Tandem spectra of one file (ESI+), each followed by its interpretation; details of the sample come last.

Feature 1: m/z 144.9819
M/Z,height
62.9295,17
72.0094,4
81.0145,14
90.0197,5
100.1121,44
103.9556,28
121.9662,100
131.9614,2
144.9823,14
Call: Likely inorganic or metal-containing ion. This scan alone may not settle the call. Confidence 0.77. Eluted at 682 s.

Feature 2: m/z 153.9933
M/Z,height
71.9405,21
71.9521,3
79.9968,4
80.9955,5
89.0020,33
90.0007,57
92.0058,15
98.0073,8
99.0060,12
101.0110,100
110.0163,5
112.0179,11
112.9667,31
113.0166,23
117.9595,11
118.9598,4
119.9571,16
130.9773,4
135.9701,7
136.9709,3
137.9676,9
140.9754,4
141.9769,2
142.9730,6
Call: Reads as iron adduct ion (FeC3H6N4+). This scan alone may not settle the call. Confidence 0.90. Eluted at 845 s.

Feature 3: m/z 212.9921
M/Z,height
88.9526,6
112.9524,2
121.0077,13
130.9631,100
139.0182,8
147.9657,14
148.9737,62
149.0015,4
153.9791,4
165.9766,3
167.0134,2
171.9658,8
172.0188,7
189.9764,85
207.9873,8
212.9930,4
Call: Likely inorganic or metal-containing ion. Confidence 0.80. Eluted at 881 s.

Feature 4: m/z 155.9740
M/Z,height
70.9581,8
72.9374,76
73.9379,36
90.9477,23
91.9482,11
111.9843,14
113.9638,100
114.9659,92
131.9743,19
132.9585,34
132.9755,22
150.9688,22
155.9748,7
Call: Likely inorganic or metal-containing ion. Confidence 0.80. Eluted at 857 s.

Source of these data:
Species: Bacteroides ovatus
Acquired on: Q Exactive
Material: bacterial culture
Setting: anaerobic
Time: 72 h
Method: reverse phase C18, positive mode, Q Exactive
Extract: methanol-water 1:1
Medium: PBS 1x enriched with chemical compounds
Dataset: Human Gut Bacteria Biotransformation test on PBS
